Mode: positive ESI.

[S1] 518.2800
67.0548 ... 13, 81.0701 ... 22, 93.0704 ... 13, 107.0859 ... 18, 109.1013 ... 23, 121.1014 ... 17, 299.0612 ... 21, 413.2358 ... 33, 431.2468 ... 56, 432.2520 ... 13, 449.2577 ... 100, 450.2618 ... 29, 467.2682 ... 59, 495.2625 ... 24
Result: Small ions: 121.1014 C9H13+, 109.1013 C8H13+, 107.0859 C8H11+, 93.0704 C7H9+, 81.0701 C6H9+, 67.0548 C5H7+. RT 4.4 min.

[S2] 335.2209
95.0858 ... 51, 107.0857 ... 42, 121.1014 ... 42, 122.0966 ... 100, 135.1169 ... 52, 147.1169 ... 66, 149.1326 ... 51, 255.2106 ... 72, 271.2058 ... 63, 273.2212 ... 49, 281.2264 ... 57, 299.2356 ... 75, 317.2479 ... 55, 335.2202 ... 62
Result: Tentative composition C20H31O4+. RT 4.4 min.
Peaks: 95.0858: C7H11+; 107.0857: C8H11+; 121.1014: C9H13+; 135.1169: C10H15+; 147.1169: C11H15+; 149.1326: C11H17+; 255.2106: C19H27+ loss of CH4O4; 271.2058: C19H27O+ loss of CH2O2 + H2O; 273.2212: C19H29O+ loss of CH2O3; 335.2202: precursor

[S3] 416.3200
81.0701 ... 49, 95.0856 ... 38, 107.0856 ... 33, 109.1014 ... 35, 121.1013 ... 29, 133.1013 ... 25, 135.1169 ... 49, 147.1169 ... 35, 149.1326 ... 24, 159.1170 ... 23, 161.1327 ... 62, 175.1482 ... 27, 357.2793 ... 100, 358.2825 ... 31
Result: Small ions: 161.1327 C12H17+, 159.1170 C12H15+, 149.1326 C11H17+, 147.1169 C11H15+, 135.1169 C10H15+, 133.1013 C10H13+, 121.1013 C9H13+, 109.1014 C8H13+, 107.0856 C8H11+, 95.0856 C7H11+, 81.0701 C6H9+. RT 4.4 min.

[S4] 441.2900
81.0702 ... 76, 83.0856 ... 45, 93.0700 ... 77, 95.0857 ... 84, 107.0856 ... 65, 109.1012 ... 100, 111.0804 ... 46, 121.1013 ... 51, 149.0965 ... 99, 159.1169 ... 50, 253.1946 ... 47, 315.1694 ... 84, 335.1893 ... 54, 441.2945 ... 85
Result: Small ions: 159.1169 C12H15+, 149.0965 C10H13O+, 121.1013 C9H13+, 109.1012 C8H13+, 107.0856 C8H11+, 95.0857 C7H11+, 93.0700 C7H9+, 83.0856 C6H11+, 81.0702 C6H9+. Candidate ion formulas, none certain: C30H37N2O+ (score 0.31, explains 85%). RT 4.4 min.

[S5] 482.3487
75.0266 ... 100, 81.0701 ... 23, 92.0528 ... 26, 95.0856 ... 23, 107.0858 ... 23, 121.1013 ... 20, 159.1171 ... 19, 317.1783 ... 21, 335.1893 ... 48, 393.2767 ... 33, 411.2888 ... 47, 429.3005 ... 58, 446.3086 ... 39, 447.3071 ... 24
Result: Tentative composition C27H48NO6+. RT 4.4 min.
Peaks: 81.0701: C6H9+; 95.0856: C7H11+; 107.0858: C8H11+; 121.1013: C9H13+; 159.1171: C12H15+; 393.2767: C27H37O2+ loss of H11NO4; 411.2888: C27H39O3+ loss of H9NO3; 429.3005: C27H41O4+ loss of 2 H2O + NH3

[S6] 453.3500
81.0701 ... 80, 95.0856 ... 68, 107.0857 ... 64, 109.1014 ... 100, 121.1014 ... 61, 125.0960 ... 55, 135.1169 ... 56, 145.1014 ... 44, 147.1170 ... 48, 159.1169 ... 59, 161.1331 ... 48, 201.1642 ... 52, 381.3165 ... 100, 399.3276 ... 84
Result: Small ions: 161.1331 C12H17+, 159.1169 C12H15+, 147.1170 C11H15+, 145.1014 C11H13+, 135.1169 C10H15+, 121.1014 C9H13+, 109.1014 C8H13+, 107.0857 C8H11+, 95.0856 C7H11+, 81.0701 C6H9+. Candidate ion formulas, none certain: C29H45N2O2+ (score 0.10, explains 100%). RT 4.4 min.

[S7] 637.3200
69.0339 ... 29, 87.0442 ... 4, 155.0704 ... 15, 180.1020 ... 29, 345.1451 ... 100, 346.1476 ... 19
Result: Tentative composition C34H45N4O8+. RT 4.4 min.
Peaks: 69.0339: C4H5O+; 155.0704: C8H11O3+; 180.1020: C10H14NO2+; 345.1451: C18H21N2O5+

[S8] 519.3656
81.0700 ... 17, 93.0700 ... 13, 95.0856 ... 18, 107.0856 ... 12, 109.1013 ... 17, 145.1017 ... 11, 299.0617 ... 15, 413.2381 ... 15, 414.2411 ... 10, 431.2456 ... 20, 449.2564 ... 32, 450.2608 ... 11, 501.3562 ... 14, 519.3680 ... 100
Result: Ion C29H52NaO6+, likely [M+Na]+ of C29H52O6; structure open. RT 4.4 min.
Peaks: 81.0700: C6H9+; 93.0700: C7H9+; 95.0856: C7H11+; 107.0856: C8H11+; 109.1013: C8H13+; 145.1017: C11H13+; 501.3562: C29H50NaO5+ loss of H2O; 519.3680: precursor

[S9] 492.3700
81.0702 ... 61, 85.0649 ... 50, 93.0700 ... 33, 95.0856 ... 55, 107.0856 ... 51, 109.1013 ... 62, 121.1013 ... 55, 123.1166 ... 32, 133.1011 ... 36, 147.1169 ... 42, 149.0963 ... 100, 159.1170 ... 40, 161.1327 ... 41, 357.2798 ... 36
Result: Ion C29H50NO5+, likely [M+NH4]+ of C29H46O5; structure open. RT 4.4 min.
Peaks: 81.0702: C6H9+; 85.0649: C5H9O+; 93.0700: C7H9+; 95.0856: C7H11+; 107.0856: C8H11+; 109.1013: C8H13+; 121.1013: C9H13+; 123.1166: C9H15+; 133.1011: C10H13+; 147.1169: C11H15+; 149.0963: C10H13O+; 159.1170: C12H15+; 161.1327: C12H17+; 357.2798: C24H37O2+

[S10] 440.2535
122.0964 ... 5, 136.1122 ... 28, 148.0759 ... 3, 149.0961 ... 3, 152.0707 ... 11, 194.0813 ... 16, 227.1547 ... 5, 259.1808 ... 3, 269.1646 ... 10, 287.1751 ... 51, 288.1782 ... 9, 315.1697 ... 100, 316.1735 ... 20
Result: Tentative composition C25H34N3O4+. This spectrum alone may not be enough to confirm it. RT 4.4 min.
Peaks: 122.0964: C8H12N+; 136.1122: C9H14N+; 152.0707: C8H10NO2+; 194.0813: C10H12NO3+; 227.1547: C15H19N2+; 269.1646: C17H21N2O+; 287.1751: C17H23N2O2+; 315.1697: C18H23N2O3+

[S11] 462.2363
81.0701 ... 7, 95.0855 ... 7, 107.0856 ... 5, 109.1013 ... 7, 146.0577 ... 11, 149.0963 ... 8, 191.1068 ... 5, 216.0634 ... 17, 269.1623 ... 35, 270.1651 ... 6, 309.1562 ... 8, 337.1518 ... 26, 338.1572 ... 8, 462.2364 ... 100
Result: Small ions: 109.1013 C8H13+, 107.0856 C8H11+, 95.0855 C7H11+, 81.0701 C6H9+. RT 4.4 min.

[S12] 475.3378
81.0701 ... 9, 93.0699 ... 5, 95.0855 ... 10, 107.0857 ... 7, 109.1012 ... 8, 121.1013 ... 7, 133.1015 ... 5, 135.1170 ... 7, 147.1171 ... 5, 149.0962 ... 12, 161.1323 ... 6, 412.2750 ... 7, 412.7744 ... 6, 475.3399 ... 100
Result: Ion C27H48NaO5+, likely [M+Na]+ of C27H48O5; structure open. Likely class: Steroids and steroid derivatives. This ion alone may not settle the call. RT 4.4 min.
Peaks: 81.0701: C6H9+; 93.0699: C7H9+; 95.0855: C7H11+; 107.0857: C8H11+; 109.1012: C8H13+; 121.1013: C9H13+; 133.1015: C10H13+; 135.1170: C10H15+; 147.1171: C11H15+; 149.0962: C10H13O+; 161.1323: C12H17+; 475.3399: precursor

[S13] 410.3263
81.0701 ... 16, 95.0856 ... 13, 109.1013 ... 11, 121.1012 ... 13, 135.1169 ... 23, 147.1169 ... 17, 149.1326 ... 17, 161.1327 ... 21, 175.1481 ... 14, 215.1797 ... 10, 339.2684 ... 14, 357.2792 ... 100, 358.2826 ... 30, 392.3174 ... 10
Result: Likely Deoxycholic acid, CC(CCC(=O)O)C1CCC2C3CCC4CC(O)CCC4(C)C3CC(O)C12C or a close isomer (C24H40O4, [M+NH4]+). Likely class: Steroids and steroid derivatives. RT 4.4 min.
Chance of each structure for C24H40O4 [M+NH4]+: Deoxycholic acid, CC(CCC(=O)O)C1CCC2C3CCC4CC(O)CCC4(C)C3CC(O)C12C, p=0.41; Hyodeoxycholic acid, CC(CCC(=O)O)C1CCC2C3CC(O)C4CC(O)CCC4(C)C3CCC12C, p=0.08; ChenoDeoxyCholic acid, CC(CCC(=O)O)C1CCC2C3C(O)CC4CC(O)CCC4(C)C3CCC12C, p=0.08; CC(CCC(=O)O)C1CCC2C3CCC4CC(O)CCC4(C)C3C(O)CC12C, p=0.04; 11beta,12beta-Dihydroxy-5beta-cholan-24-oic Acid, CC(CCC(=O)O)C1CCC2C3CCC4CCCCC4(C)C3C(O)C(O)C12C, p=0.04; not listed, p=0.35
Peaks: 81.0701: C6H9+; 95.0856: C7H11+; 109.1013: C8H13+; 121.1012: C9H13+; 135.1169: C10H15+; 147.1169: C11H15+; 149.1326: C11H17+; 161.1327: C12H17+; 175.1481: C13H19+; 215.1797: C16H23+; 339.2684: C24H35O+ loss of H9NO3; 357.2792: C24H37O2+ loss of 2 H2O + NH3; 392.3174: C24H42NO3+ loss of H2O

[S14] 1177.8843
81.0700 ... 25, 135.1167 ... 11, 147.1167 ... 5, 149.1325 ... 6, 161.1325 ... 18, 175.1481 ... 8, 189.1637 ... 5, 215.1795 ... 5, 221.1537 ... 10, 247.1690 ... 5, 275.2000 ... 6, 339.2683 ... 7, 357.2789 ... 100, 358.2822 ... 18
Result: Small ions: 161.1325 C12H17+, 149.1325 C11H17+, 147.1167 C11H15+, 135.1167 C10H15+, 81.0700 C6H9+. RT 4.4 min.

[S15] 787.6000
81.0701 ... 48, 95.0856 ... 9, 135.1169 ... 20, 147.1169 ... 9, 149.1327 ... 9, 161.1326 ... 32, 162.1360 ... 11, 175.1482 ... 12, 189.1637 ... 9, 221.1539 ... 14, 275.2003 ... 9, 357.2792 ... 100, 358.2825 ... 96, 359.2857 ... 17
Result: Ion formula C48H81O8+; adduct and structure open. What was isolated is the M+2 isotope of that ion. RT 4.5 min.

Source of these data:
Organism or sample type: Rattus norvegicus
Acquired on: Q Exactive
Preparation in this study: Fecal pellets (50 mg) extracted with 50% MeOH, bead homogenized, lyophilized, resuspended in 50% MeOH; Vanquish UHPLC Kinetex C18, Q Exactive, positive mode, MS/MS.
Material: feces
Title: ONR RatStudy
Repository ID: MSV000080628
